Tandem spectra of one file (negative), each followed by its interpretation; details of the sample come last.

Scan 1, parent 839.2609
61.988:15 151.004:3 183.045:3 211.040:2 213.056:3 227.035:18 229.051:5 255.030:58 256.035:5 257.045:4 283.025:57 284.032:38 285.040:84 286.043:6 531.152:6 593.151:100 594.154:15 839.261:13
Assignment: The ion is C38H47O21-. Collision energy 27.5.

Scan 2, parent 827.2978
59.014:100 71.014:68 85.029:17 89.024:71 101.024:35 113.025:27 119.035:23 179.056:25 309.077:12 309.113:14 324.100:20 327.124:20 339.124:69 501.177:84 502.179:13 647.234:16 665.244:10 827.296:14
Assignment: Tentative composition C38H51O20-. Collision energy 27.5.
Peaks:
m/z 59.014 C2H3O2-
m/z 71.014 C3H3O2-
m/z 85.029 C4H5O2-
m/z 89.024 C3H5O3-
m/z 101.024 C4H5O3-
m/z 113.025 C5H5O3-
m/z 119.035 C4H7O4-
m/z 179.056 C6H11O6-
m/z 309.077 C18H13O5-
m/z 309.113 C19H17O4-
m/z 327.124 C19H19O5-
m/z 501.177 C26H29O10-
m/z 647.234 C32H39O14-
m/z 827.296 C38H51O20- (precursor)

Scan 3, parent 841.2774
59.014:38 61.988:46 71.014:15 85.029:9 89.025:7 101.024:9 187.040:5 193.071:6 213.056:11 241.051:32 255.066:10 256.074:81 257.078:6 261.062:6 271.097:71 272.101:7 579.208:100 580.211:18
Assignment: Tentative composition C38H49O21-. Collision energy 27.5.
Peaks:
m/z 59.014 C2H3O2-
m/z 71.014 C3H3O2-
m/z 85.029 C4H5O2-
m/z 89.025 C3H5O3-
m/z 101.024 C4H5O3-
m/z 187.040 C11H7O3-
m/z 193.071 C7H13O6-
m/z 213.056 C13H9O3-
m/z 241.051 C14H9O4-
m/z 255.066 C15H11O4-
m/z 256.074 C15H12O4-•
m/z 261.062 C10H13O8-
m/z 271.097 C16H15O4-

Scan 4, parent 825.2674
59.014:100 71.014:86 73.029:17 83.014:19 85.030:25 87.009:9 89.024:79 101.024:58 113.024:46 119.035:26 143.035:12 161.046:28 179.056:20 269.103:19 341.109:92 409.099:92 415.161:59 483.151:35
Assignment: Tentative composition C34H49O23-. Collision energy 27.5.
Peaks:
m/z 59.014 C2H3O2-
m/z 71.014 C3H3O2-
m/z 73.029 C3H5O2-
m/z 83.014 C4H3O2-
m/z 85.030 C4H5O2-
m/z 87.009 C3H3O3-
m/z 89.024 C3H5O3-
m/z 101.024 C4H5O3-
m/z 113.024 C5H5O3-
m/z 119.035 C4H7O4-
m/z 143.035 C6H7O4-
m/z 161.046 C6H9O5-
m/z 179.056 C6H11O6-
m/z 269.103 C13H17O6-
m/z 409.099 C15H21O13-
m/z 483.151 C22H27O12-

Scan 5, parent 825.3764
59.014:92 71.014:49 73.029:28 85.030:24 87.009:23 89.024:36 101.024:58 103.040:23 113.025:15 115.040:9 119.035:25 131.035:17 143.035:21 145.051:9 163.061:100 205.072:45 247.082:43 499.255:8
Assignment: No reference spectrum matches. Formula: undetermined. Fragments with one fitting formula: 145.051 C6H9O4-, 131.035 C5H7O4-, 119.035 C4H7O4-, 115.040 C5H7O3-, 113.025 C5H5O3-, 103.040 C4H7O3-, 101.024 C4H5O3-, 89.024 C3H5O3-, 87.009 C3H3O3-, 85.030 C4H5O2-, 73.029 C3H5O2-, 71.014 C3H3O2-, 59.014 C2H3O2-. Collision energy 27.5.

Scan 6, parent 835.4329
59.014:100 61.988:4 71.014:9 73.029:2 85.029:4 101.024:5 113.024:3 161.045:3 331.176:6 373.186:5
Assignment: Tentative composition C40H67O18-. Collision energy 27.5.
Peaks:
m/z 59.014 C2H3O2-
m/z 71.014 C3H3O2-
m/z 101.024 C4H5O3-

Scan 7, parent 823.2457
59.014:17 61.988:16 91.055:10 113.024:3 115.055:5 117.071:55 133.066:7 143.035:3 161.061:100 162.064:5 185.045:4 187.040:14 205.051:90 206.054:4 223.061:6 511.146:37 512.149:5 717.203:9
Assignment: Tentative composition C41H43O18-. Collision energy 27.5.
Peaks:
m/z 59.014 C2H3O2-
m/z 91.055 C7H7-
m/z 115.055 C9H7-
m/z 117.071 C9H9-
m/z 133.066 C9H9O-
m/z 161.061 C10H9O2-
m/z 187.040 C11H7O3-
m/z 205.051 C11H9O4-
m/z 223.061 C11H11O5-
m/z 511.146 C23H27O13-

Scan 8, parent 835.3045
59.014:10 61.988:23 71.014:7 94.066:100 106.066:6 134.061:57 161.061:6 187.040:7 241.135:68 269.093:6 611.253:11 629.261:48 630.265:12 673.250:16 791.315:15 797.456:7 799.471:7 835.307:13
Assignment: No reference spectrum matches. Formula: undetermined. Mass differences fit CO2 to 791.315. Fragments with one fitting formula: 106.066 C7H8N-, 94.066 C6H8N-, 71.014 C3H3O2-, 59.014 C2H3O2-. Collision energy 27.5.

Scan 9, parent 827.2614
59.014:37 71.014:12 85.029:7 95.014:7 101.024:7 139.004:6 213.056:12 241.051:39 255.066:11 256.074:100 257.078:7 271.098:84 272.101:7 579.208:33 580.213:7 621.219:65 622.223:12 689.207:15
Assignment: Tentative composition C37H47O21-. Collision energy 27.5.
Peaks:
m/z 59.014 C2H3O2-
m/z 71.014 C3H3O2-
m/z 85.029 C4H5O2-
m/z 95.014 C5H3O2-
m/z 101.024 C4H5O3-
m/z 213.056 C13H9O3-
m/z 241.051 C14H9O4-
m/z 255.066 C15H11O4-
m/z 256.074 C15H12O4-•
m/z 271.098 C16H15O4-
m/z 621.219 C30H37O14-

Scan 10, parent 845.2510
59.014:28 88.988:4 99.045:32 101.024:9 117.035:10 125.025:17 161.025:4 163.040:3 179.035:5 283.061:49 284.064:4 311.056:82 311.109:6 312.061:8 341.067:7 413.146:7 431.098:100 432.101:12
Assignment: Tentative composition C40H45O20-. Collision energy 27.5.
Peaks:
m/z 59.014 C2H3O2-
m/z 88.988 C2HO4-
m/z 99.045 C5H7O2-
m/z 101.024 C4H5O3-
m/z 117.035 C8H5O-
m/z 125.025 C6H5O3-
m/z 179.035 C9H7O4-
m/z 283.061 C16H11O5-
m/z 311.056 C17H11O6-
m/z 311.109 C22H15O2-
m/z 341.067 C18H13O7-
m/z 413.146 C19H25O10-
m/z 431.098 C21H19O10-

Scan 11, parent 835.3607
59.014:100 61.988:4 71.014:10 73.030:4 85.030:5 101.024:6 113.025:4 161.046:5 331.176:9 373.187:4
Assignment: Tentative composition C38H59O20-. Collision energy 27.5.
Peaks:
m/z 59.014 C2H3O2-
m/z 71.014 C3H3O2-
m/z 85.030 C4H5O2-
m/z 101.024 C4H5O3-
m/z 161.046 C6H9O5-
m/z 331.176 C16H27O7-
m/z 373.187 C18H29O8-

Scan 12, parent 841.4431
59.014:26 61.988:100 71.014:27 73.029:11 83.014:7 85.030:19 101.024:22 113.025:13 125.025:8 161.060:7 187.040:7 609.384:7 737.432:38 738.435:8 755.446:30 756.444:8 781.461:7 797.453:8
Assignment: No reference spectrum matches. Formula: undetermined. Mass differences fit C3H2O3 to 755.446. Fragments with one fitting formula: 125.025 C6H5O3-, 113.025 C5H5O3-, 101.024 C4H5O3-, 85.030 C4H5O2-, 83.014 C4H3O2-, 73.029 C3H5O2-, 71.014 C3H3O2-, 59.014 C2H3O2-. Collision energy 27.5.

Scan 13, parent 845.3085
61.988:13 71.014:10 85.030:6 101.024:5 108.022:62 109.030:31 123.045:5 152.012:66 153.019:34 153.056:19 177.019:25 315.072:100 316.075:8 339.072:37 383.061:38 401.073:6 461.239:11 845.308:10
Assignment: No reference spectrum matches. Formula: undetermined. Fragments with one fitting formula: 153.056 C8H9O3-, 123.045 C7H7O2-, 109.030 C6H5O2-, 101.024 C4H5O3-, 85.030 C4H5O2-, 71.014 C3H3O2-. Collision energy 27.5.

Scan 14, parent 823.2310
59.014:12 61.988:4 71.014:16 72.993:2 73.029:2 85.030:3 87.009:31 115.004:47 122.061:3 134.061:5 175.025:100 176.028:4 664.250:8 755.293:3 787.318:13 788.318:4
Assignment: Tentative composition C37H43O21-. Collision energy 27.5.
Peaks:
m/z 59.014 C2H3O2-
m/z 71.014 C3H3O2-
m/z 87.009 C3H3O3-
m/z 115.004 C4H3O4-
m/z 175.025 C6H7O6-

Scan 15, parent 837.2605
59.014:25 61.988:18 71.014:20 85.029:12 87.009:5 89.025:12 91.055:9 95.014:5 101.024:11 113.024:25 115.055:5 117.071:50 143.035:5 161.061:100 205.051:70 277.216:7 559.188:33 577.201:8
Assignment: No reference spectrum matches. Formula: undetermined. Fragments with one fitting formula: 117.071 C9H9-, 115.055 C9H7-, 113.024 C5H5O3-, 101.024 C4H5O3-, 95.014 C5H3O2-, 91.055 C7H7-, 89.025 C3H5O3-, 87.009 C3H3O3-, 85.029 C4H5O2-, 71.014 C3H3O2-, 59.014 C2H3O2-. Collision energy 27.5.

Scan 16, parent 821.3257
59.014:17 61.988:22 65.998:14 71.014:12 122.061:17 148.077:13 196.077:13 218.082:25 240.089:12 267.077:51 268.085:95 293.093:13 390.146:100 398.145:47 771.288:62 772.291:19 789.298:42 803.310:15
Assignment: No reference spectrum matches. Formula: undetermined. Fragments with one fitting formula: 122.061 C7H8NO-, 71.014 C3H3O2-, 59.014 C2H3O2-. Collision energy 27.5.

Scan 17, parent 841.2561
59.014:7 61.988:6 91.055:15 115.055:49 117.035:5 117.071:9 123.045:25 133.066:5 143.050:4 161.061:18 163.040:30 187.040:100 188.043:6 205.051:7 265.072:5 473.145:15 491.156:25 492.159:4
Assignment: Tentative composition C41H45O19-. Collision energy 27.5.
Peaks:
m/z 59.014 C2H3O2-
m/z 91.055 C7H7-
m/z 115.055 C9H7-
m/z 117.035 C8H5O-
m/z 117.071 C9H9-
m/z 123.045 C7H7O2-
m/z 133.066 C9H9O-
m/z 143.050 C10H7O-
m/z 161.061 C10H9O2-
m/z 163.040 C9H7O3-
m/z 187.040 C11H7O3-
m/z 205.051 C11H9O4-
m/z 265.072 C13H13O6-
m/z 491.156 C24H27O11-

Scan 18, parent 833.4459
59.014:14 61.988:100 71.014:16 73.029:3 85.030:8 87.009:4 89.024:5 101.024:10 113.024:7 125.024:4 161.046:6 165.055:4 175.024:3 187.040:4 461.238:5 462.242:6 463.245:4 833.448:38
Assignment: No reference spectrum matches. Formula: undetermined. Fragments with one fitting formula: 113.024 C5H5O3-, 101.024 C4H5O3-, 89.024 C3H5O3-, 85.030 C4H5O2-, 71.014 C3H3O2-, 59.014 C2H3O2-. Collision energy 27.5.

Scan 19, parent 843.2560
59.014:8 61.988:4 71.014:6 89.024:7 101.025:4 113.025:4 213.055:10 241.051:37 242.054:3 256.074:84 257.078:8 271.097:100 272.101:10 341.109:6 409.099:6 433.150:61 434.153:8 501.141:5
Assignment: Tentative composition C37H47O22-. Collision energy 27.5.
Peaks:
m/z 59.014 C2H3O2-
m/z 71.014 C3H3O2-
m/z 89.024 C3H5O3-
m/z 213.055 C13H9O3-
m/z 241.051 C14H9O4-
m/z 256.074 C15H12O4-•
m/z 271.097 C16H15O4-
m/z 341.109 C12H21O11-
m/z 409.099 C15H21O13-
m/z 433.150 C22H25O9-
m/z 501.141 C25H25O11-

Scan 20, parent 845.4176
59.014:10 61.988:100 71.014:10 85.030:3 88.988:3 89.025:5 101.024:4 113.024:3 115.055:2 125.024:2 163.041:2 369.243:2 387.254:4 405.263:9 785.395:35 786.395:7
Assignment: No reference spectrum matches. Formula: undetermined. Fragments with one fitting formula: 71.014 C3H3O2-, 59.014 C2H3O2-. Collision energy 27.5.

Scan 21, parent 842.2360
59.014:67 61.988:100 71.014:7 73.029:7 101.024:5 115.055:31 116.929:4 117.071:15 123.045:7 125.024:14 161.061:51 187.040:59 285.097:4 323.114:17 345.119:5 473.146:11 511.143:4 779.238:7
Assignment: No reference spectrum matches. Formula: undetermined. Fragments with one fitting formula: 125.024 C6H5O3-, 123.045 C7H7O2-, 117.071 C9H9-, 115.055 C9H7-, 73.029 C3H5O2-, 71.014 C3H3O2-, 59.014 C2H3O2-. Collision energy 27.5.

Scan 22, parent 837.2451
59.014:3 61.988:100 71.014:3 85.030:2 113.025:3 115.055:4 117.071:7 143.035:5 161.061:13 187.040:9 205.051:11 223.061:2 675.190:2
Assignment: The ion is C38H45O21-. Some main peaks are unassigned, so the spectrum may be mixed. Collision energy 27.5.

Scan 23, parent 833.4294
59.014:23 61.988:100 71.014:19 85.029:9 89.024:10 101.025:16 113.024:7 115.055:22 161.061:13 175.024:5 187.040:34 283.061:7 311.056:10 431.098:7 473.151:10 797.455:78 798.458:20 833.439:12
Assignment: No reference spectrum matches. Formula: undetermined. Mass differences fit HCl to 797.455. Fragments with one fitting formula: 115.055 C9H7-, 113.024 C5H5O3-, 101.025 C4H5O3-, 89.024 C3H5O3-, 85.029 C4H5O2-, 71.014 C3H3O2-, 59.014 C2H3O2-. Collision energy 27.5.

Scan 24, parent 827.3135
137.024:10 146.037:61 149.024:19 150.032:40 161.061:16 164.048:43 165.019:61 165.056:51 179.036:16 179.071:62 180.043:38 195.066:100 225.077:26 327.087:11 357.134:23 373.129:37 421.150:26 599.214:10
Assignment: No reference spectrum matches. Formula: undetermined. Fragments with one fitting formula: 165.019 C8H5O4-, 149.024 C8H5O3-, 137.024 C7H5O3-. Collision energy 27.5.

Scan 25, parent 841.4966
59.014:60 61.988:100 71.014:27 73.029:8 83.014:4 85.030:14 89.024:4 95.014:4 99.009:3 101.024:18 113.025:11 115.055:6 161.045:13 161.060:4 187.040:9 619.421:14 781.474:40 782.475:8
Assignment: Tentative composition C44H73O15-. Collision energy 27.5.
Peaks:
m/z 59.014 C2H3O2-
m/z 71.014 C3H3O2-
m/z 73.029 C3H5O2-
m/z 85.030 C4H5O2-
m/z 89.024 C3H5O3-
m/z 101.024 C4H5O3-
m/z 113.025 C5H5O3-
m/z 115.055 C9H7-
m/z 161.045 C6H9O5-
m/z 187.040 C11H7O3-
m/z 781.474 C42H69O13- (loss of C2H4O2)

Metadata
Study organism: Arundina graminifolia
Instrument: Q Exactive
Study: Reference metabolome of Arundina graminifolia, several tissues, redundant spectra removed
